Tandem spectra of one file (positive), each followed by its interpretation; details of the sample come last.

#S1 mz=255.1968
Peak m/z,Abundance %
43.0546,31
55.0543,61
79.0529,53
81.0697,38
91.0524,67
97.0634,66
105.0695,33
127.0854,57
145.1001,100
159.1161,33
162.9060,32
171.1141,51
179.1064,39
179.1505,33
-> Small ions: 81.0697 C6H9+, 55.0543 C4H7+, 43.0546 C3H7+.

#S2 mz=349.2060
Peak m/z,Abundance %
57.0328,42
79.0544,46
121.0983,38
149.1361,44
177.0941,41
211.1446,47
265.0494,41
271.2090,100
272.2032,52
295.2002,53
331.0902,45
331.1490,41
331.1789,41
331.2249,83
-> Small ions: 79.0544 C6H7+, 57.0328 C3H5O+.

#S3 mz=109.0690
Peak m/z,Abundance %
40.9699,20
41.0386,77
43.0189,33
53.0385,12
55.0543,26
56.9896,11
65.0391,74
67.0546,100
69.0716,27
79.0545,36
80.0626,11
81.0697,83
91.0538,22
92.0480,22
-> Unassigned.

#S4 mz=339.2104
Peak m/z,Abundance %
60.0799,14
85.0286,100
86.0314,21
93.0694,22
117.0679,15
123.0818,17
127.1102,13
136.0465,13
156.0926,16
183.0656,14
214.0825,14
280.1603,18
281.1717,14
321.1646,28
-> Small ions: 93.0694 C7H9+, 85.0286 C4H5O2+, 60.0799 C3H10N+.

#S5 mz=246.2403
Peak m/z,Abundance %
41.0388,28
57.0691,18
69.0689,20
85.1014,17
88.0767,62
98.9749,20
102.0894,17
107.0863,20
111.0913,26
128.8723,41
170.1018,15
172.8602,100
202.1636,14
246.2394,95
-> Small ions: 57.0691 C4H9+, 41.0388 C3H5+.

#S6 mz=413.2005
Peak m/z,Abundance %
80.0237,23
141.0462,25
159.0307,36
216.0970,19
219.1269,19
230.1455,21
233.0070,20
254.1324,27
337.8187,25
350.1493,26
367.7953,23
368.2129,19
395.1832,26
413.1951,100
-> Small ions: 80.0237 C3H2N3+.

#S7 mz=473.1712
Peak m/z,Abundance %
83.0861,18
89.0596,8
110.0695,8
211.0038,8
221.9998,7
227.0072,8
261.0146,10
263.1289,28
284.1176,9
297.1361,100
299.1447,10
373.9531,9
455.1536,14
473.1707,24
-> Losses from the precursor: C6H8O6 to 297.1361. Small ions: 89.0596 C4H9O2+, 83.0861 C6H11+.

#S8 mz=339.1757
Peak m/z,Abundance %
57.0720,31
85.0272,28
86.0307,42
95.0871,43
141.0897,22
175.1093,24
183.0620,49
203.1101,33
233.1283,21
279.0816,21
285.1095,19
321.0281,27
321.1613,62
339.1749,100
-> Not annotated.

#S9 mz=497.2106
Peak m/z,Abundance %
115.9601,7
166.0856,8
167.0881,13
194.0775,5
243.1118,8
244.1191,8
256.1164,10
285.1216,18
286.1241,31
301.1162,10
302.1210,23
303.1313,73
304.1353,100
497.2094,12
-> Tentative formulas, best first: C27H33N2O5S+, score 0.34.

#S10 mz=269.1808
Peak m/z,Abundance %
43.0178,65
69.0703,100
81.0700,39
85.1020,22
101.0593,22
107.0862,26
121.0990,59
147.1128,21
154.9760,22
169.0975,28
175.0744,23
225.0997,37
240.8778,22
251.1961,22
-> Small ions: 69.0703 C5H9+, 43.0178 C2H3O+.

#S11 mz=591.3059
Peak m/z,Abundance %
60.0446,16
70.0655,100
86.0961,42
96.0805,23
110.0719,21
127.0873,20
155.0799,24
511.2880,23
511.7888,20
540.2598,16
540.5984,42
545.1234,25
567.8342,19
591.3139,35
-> Small ions: 127.0873 C6H11N2O+, 96.0805 C6H10N+, 86.0961 C5H12N+, 70.0655 C4H8N+, 60.0446 C2H6NO+.

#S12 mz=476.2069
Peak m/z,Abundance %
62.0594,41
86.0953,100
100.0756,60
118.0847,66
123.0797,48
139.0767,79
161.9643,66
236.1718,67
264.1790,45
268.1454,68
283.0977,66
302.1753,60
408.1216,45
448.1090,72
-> Small ions: 86.0953 C5H12N+, 62.0594 C2H8NO+.

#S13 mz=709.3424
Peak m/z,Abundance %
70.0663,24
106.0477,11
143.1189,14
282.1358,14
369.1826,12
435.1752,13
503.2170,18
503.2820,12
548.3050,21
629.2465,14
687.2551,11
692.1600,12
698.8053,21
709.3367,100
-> Small ions: 143.1189 C7H15N2O+, 70.0663 C4H8N+.

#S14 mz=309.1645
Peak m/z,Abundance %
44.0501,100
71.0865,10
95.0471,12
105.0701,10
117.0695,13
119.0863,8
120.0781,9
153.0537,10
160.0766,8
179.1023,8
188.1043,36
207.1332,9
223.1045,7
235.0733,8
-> Small ions: 119.0863 C9H11+, 117.0695 C9H9+, 105.0701 C8H9+, 71.0865 C5H11+, 44.0501 C2H6N+. Tentative formulas, best first: C12H25N2O7+, score 0.16.

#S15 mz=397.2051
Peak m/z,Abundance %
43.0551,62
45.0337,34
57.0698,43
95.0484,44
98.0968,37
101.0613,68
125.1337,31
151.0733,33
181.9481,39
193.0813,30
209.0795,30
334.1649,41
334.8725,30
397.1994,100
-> Small ions: 98.0968 C6H12N+, 57.0698 C4H9+, 45.0337 C2H5O+, 43.0551 C3H7+.

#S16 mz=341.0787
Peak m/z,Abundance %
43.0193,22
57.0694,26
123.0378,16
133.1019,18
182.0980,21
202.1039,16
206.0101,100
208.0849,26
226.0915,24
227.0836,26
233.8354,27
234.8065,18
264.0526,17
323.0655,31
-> Small ions: 133.1019 C10H13+, 57.0694 C4H9+.

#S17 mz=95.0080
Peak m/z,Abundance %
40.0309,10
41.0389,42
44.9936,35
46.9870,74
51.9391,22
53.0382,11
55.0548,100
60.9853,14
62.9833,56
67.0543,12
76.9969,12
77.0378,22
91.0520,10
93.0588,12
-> Losses from the precursor: H2O to 76.9969.

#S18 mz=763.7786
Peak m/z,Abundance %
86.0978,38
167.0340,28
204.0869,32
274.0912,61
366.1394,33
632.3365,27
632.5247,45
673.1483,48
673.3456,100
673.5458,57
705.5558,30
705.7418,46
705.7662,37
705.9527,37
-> No annotation.

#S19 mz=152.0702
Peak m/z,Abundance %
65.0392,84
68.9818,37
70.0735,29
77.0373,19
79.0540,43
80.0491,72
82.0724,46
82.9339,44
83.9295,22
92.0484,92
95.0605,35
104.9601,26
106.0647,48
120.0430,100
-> Ion C8H10NO2+, likely [M+H]+ of C8H9NO2; structure open.

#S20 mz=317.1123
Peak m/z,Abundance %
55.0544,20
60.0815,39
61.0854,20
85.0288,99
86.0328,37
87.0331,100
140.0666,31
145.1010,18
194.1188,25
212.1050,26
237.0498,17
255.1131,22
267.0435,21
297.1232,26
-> Tentative composition C16H17N2O5+. This spectrum alone may not be enough to confirm it. Much of the strong signal is not assigned to this ion.

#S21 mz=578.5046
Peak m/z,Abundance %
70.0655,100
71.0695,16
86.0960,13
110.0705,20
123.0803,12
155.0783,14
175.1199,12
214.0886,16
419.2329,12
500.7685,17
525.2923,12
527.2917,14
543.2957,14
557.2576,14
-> Small ions: 86.0960 C5H12N+, 70.0655 C4H8N+.

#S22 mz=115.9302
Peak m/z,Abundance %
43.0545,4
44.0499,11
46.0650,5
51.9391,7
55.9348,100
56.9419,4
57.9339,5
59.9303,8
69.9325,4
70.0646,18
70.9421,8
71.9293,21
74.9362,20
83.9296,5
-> Reads as inorganic or metal-containing ion.

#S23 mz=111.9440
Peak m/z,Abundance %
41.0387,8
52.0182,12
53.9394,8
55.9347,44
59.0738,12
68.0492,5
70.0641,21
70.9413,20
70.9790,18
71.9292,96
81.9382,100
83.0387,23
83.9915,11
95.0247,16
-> Reads as inorganic or metal-containing ion.

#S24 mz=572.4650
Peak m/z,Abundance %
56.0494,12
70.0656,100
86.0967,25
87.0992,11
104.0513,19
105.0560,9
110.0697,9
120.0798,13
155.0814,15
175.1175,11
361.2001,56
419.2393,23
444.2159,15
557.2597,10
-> Small ions: 86.0967 C5H12N+, 70.0656 C4H8N+, 56.0494 C3H6N+.

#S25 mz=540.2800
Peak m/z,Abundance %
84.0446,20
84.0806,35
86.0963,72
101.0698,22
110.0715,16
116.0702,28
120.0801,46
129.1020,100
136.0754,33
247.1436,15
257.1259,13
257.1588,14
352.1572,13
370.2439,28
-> Small ions: 120.0801 C8H10N+, 116.0702 C5H10NO2+, 101.0698 C4H9N2O+, 86.0963 C5H12N+, 84.0806 C5H10N+, 84.0446 C4H6NO+.

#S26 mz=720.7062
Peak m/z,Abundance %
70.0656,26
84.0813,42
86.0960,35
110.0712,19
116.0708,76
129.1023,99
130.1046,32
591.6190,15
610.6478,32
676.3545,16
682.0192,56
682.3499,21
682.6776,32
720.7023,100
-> Small ions: 116.0708 C5H10NO2+, 86.0960 C5H12N+, 84.0813 C5H10N+, 70.0656 C4H8N+.

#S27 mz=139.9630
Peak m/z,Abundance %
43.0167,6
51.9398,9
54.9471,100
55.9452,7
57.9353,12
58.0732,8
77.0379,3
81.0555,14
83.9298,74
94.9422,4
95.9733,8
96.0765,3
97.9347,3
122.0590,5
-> Reads as inorganic or metal-containing ion.

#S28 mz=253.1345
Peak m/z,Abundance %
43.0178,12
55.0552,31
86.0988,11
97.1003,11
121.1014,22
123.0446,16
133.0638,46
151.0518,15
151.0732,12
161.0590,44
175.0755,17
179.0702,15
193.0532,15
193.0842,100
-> Small ions: 121.1014 C9H13+, 97.1003 C7H13+, 55.0552 C4H7+, 43.0178 C2H3O+.

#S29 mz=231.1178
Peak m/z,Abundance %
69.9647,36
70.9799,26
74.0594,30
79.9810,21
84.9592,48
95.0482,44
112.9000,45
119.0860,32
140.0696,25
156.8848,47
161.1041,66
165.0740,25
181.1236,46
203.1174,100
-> Not annotated.

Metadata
Sample origin: Homo sapiens
Instrument: 6545 Q-TOF LC/MS
Title: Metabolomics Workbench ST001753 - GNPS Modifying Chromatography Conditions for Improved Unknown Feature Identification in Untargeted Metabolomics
Tags: GNPS
